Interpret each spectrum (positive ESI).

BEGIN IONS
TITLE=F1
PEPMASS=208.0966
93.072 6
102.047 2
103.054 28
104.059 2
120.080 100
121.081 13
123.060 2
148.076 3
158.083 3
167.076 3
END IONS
Likely N-acetylphenylalanine, CC(=O)NC(Cc1ccccc1)C(=O)O (C11H13NO3, [M+H]+). This scan alone may not settle the call. (p = 0.77). RT = 171 s.
Chance of each structure for C11H13NO3 [M+H]+: N-acetylphenylalanine, CC(=O)NC(Cc1ccccc1)C(=O)O 0.77; not listed 0.23

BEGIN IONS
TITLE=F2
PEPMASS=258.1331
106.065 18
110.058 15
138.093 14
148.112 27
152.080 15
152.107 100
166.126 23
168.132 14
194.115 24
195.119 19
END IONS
Ion formula probably C12H20NO5+. This scan alone may not settle the call. (p = 0.85). RT = 193 s

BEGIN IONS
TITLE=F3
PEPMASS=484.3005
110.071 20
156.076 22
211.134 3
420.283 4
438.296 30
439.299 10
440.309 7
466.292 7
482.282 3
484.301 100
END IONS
Neutral losses: CO2 to 440.309, CH2O2 to 438.296, CH2O2 + H2O to 420.283. Formula candidates: C24H42N3O7+ (84% of fragment height). The first would be C24H41N3O7 as [M+H]+. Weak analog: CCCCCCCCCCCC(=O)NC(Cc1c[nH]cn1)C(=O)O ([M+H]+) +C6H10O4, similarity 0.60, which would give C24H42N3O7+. RT = 227 s

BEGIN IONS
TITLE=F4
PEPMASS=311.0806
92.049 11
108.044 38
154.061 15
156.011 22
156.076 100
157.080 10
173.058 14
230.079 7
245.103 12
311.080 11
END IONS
Likely Sulfadimethoxine, COc1cc(NS(=O)(=O)c2ccc(N)cc2)nc(OC)n1 (C12H14N4O4S, [M+H]+). (p = 0.78). RT = 231 s.
Chance of each structure for C12H14N4O4S [M+H]+: Sulfadimethoxine, COc1cc(NS(=O)(=O)c2ccc(N)cc2)nc(OC)n1 0.78; sulphamoprine, COc1cc(OC)nc(NS(=O)(=O)c2ccc(N)cc2)n1 0.09; Sulfadoxine, COc1ncnc(NS(=O)(=O)c2ccc(N)cc2)c1OC 0.05; not listed 0.08

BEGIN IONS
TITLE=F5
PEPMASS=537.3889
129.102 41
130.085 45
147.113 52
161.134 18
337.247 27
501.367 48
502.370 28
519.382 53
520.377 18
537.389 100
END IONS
Neutral losses: 2 H2O to 501.367. Peaks explained: 501.367 C30H49N2O4+, 147.113 C6H15N2O2+, 130.085 C6H12NO2+. C30H53N2O6+; most likely C30H52N2O6 as [M+H]+. No structure assigned. (p = 0.93). RT = 240 s

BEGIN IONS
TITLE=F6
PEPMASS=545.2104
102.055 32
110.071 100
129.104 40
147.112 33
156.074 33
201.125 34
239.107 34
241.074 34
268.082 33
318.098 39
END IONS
Fragments with one fitting formula: 102.055 C4H8NO2+. RT = 241 s

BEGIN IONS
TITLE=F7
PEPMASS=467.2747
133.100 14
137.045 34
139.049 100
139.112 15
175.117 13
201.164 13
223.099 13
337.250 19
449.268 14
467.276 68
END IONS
Unassigned. RT = 261 s

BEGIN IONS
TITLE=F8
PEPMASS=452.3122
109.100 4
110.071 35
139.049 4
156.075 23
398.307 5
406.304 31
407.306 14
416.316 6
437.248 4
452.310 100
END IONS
Neutral losses: CH2O2 to 406.304. Ion formula probably C24H42N3O5+. (p = 0.54). RT = 265 s

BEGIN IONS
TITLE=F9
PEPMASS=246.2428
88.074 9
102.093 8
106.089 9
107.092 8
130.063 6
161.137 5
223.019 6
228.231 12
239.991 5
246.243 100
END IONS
Neutral losses: H2O to 228.231. Ion formula probably C14H32NO2+. RT = 270 s

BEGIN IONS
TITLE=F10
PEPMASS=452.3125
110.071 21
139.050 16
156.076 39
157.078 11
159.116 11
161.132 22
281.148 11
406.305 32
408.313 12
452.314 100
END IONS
Neutral losses: CH2O2 to 406.305. C24H42N3O5+; most likely C24H41N3O5 as [M+H]+. No structure assigned. This scan alone may not settle the call. (p = 0.75). RT = 276 s

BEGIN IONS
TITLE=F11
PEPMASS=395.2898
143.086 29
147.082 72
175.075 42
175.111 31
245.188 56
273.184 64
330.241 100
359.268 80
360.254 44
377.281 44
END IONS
Neutral losses: H2O to 377.281, H2O + NH3 to 360.254, 2 H2O to 359.268. RT = 283 s

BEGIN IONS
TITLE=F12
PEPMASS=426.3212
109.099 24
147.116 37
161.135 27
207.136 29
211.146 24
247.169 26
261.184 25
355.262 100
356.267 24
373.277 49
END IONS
Likely cholic acid, CC(CCC(=O)O)C1CCC2C3C(O)CC4CC(O)CCC4(C)C3CC(O)C12C or a close isomer (C24H40O5, [M+NH4]+). Class: Steroids and steroid derivatives. (p = 0.76). RT = 283 s.
Chance of each structure for C24H40O5 [M+NH4]+: cholic acid, CC(CCC(=O)O)C1CCC2C3C(O)CC4CC(O)CCC4(C)C3CC(O)C12C 0.23; avicholic acid, CC(CCC(=O)O)C1C(O)CC2C3C(O)CC4CC(O)CCC4(C)C3CCC21C 0.10; CC(CCC(=O)O)C1CCC2C3C(O)CC4CC(O)CCC4(C)C3C(O)CC12C 0.04; 3a,7a,14a-(OH)3-5b-cholanic acid, CC(CCC(=O)O)C1CCC2(O)C3C(O)CC4CC(O)CCC4(C)C3CCC12C 0.04; CC(CCC(=O)O)C1CC(O)C2C3CCC4CC(O)CCC4(C)C3C(O)CC12C 0.03; not listed 0.56

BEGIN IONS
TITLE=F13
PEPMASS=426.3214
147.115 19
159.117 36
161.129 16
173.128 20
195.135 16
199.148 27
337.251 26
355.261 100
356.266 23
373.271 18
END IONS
Tentatively Muricholic acid, CC(CCC(=O)O)C1CCC2C3C(O)C(O)C4CC(O)CCC4(C)C3CCC12C (C24H40O5, [M+NH4]+). Class: Steroids and steroid derivatives. (p = 0.68). RT = 291 s.
Chance of each structure for C24H40O5 [M+NH4]+: Muricholic acid, CC(CCC(=O)O)C1CCC2C3C(O)C(O)C4CC(O)CCC4(C)C3CCC12C 0.68; CC(CCC(=O)O)C1CCC2C3C(O)CC4CC(O)CCC4(C)C3C(O)CC12C 0.05; not listed 0.27

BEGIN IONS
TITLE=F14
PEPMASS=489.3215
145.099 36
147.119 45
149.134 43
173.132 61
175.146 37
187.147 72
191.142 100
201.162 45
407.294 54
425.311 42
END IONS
Fragments: 407.294 C28H39O2+, 201.162 C15H21+, 191.142 C13H19O+, 187.147 C14H19+, 173.132 C13H17+, 145.099 C11H13+. C29H45O6+; most likely C29H44O6 as [M+H]+. No structure assigned. (p = 0.87). RT = 296 s.
Chance of each structure for C29H44O6 [M+H]+: CC1(C)CCC2(C(=O)O)CCC3=C(CCC4C3(C)CCC3C4(C)CC(O)C(O)C3(C)C(=O)O)C2C1 0.15; not listed 0.85

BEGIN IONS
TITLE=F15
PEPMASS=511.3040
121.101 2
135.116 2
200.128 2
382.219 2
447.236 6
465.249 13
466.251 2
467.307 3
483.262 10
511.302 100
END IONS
Ion formula probably C29H44NaO6+. This scan alone may not settle the call. RT = 301 s

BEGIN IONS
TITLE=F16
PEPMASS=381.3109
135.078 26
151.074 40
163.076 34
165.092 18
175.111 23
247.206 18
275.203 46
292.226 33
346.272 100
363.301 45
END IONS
Neutral losses: H2O to 363.301, H2O + NH3 to 346.272. Ion formula probably C22H41N2O3+. (p = 0.55). RT = 304 s

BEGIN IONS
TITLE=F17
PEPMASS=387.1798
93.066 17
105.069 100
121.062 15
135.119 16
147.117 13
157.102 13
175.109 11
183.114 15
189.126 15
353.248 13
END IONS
Main product ions: 189.126 C13H17O+, 147.117 C11H15+, 105.069 C8H9+. [M+H]+ of C22H26O6; a weak lead is Cc1ccc(C2OC3COC(c4ccc(C)cc4)OC3C(C(O)CO)O2)cc1 or something close to it. RT = 312 s

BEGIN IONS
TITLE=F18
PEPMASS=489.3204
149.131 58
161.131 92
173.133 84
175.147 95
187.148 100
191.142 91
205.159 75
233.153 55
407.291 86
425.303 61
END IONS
Neutral losses: CH2O2 + H2O to 425.303. C29H45O6+; most likely C29H44O6 as [M+H]+. No structure assigned. (p = 0.88). RT = 314 s.
Chance of each structure for C29H44O6 [M+H]+: CC1(C)CCC2(C(=O)O)CCC3=C(CCC4C3(C)CCC3C4(C)CC(O)C(O)C3(C)C(=O)O)C2C1 0.15; not listed 0.85

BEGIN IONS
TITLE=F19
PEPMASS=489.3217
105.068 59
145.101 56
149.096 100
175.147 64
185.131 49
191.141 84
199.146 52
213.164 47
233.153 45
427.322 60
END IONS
Ion formula probably C29H45O6+. (p = 0.54). RT = 316 s

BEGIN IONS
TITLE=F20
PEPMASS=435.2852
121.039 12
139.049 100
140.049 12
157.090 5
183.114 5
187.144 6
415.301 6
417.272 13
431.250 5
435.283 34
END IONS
Neutral losses: H2O to 417.272. C24H39N2O5+; most likely C24H38N2O5 as [M+H]+. No structure assigned. This scan alone may not settle the call. (p = 0.77). RT = 324 s

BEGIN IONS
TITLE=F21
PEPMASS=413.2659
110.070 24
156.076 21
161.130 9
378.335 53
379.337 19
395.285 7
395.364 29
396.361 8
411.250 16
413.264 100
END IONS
Ion formula probably C24H38NaO4+. This scan alone may not settle the call. RT = 340 s

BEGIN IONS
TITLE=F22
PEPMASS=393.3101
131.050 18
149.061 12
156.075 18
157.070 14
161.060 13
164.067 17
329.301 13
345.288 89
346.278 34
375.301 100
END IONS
Neutral losses: H2O to 375.301. Ion formula probably C21H42N2NaO3+. Another ion of the same compound would help confirm this. RT = 346 s

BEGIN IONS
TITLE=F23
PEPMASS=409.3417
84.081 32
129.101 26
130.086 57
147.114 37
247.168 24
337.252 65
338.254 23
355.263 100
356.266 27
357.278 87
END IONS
Ion formula probably C24H45N2O3+. RT = 359 s

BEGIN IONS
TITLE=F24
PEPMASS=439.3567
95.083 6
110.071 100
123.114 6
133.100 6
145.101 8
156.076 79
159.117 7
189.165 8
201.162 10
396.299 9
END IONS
Ion formula C30H47O2+; adduct and structure open. This scan alone may not settle the call. (p = 0.98). RT = 360 s

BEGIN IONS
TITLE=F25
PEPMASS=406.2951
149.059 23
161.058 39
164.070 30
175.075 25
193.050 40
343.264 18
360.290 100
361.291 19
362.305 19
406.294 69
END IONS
Neutral losses: CO2 to 362.305, CH2O2 to 360.290. Main product ions: 360.290 C23H38NO2+, 193.050 C10H9O4+, 164.070 C9H10NO2+, 161.058 C10H9O2+. C24H40NO4+; most likely C24H39NO4 as [M+H]+. No structure assigned. (p = 0.84). RT = 362 s

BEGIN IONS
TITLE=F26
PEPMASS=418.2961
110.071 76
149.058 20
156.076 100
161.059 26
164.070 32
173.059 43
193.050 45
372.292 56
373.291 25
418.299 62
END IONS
Neutral losses: CH2O2 to 372.292. RT = 363 s

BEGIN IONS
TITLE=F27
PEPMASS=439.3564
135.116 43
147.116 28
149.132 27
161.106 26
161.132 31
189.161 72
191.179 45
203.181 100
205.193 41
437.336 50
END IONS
Fragments: 205.193 C15H25+, 191.179 C14H23+, 189.161 C14H21+, 161.132 C12H17+, 147.116 C11H15+, 135.116 C10H15+. Ion formula C30H47O2+; adduct and structure open. RT = 366 s

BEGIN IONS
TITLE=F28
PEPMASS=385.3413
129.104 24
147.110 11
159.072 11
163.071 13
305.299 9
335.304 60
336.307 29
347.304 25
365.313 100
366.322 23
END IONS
Ion formula C22H45N2O3+; adduct and structure open. This scan alone may not settle the call. RT = 369 s

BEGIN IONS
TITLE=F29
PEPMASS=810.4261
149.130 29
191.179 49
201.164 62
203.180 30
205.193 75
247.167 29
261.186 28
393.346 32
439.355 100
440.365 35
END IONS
Ion formula probably C41H64NO15+. (p = 0.62). RT = 371 s.
Chance of each structure for C41H60O15 [M+NH4]+: Betavulgaroside II, CC1(C)CCC2(C(=O)O)CCC3(C)C(=CCC4C5(C)CCC(OC6OC(C(=O)O)C7OC(O)(C(=O)O)C(OCC(=O)O)OC7C6O)C(C)(C)C5CCC43C)C2C1 0.19; CC1(C)CCC2(C(=O)OC3OC(C(=O)O)C(O)C(O)C3O)CCC3(C)C(=CCC4C5(C)CCC(OC6OC(C(=O)O)C(=O)OC6O)C(C)(C)C5CCC43C)C2C1 (in silico) 0.03; not listed 0.78

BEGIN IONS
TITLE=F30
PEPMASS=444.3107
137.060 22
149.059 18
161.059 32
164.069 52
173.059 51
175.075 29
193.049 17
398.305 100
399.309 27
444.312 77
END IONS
Neutral losses: CH2O2 to 398.305. C27H42NO4+; most likely C27H41NO4 as [M+H]+. No structure assigned. (p = 0.84). RT = 375 s.
Chance of each structure for C27H41NO4 [M+H]+: CCC=CCC=CCC=CCCCCCCCCNC(Cc1ccc(O)c(O)c1)C(=O)O (in silico) 0.19; not listed 0.81

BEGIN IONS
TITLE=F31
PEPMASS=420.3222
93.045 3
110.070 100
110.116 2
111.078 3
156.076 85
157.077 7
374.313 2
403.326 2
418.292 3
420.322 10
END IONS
A weak lead: FA 18:1 amide of histidine, C24H41N3O3, [M+H]+. (p = 0.52). RT = 377 s

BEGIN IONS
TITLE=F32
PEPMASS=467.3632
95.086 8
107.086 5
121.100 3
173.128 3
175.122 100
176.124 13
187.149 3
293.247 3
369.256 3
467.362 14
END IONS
Ion formula probably C30H47N2O2+. (p = 0.54). RT = 403 s

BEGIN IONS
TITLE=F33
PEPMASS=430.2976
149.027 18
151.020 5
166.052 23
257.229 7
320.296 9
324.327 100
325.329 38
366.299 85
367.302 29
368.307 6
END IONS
C23H44NO4S+; most likely C23H43NO4S as [M+H]+. No structure assigned. (p = 0.89). RT = 427 s

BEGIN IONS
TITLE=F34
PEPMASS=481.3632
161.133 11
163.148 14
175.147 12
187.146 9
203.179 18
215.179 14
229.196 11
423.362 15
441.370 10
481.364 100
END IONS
C30H50NaO3+; most likely C30H50O3 as [M+Na]+. No structure assigned. (p = 0.84). RT = 441 s

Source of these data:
Organism or sample type: Mus musculus
Acquired on: impact
Study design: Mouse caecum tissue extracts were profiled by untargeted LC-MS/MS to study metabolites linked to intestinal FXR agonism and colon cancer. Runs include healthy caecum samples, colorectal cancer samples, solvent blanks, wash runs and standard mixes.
Extract: methanol-water (1:1)
Health: healthy
Material: caecum tissue
Method: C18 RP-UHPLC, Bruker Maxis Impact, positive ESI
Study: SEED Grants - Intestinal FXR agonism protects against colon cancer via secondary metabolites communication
Keywords: SEED Grants, Mouse, GNPS, Metabolomics
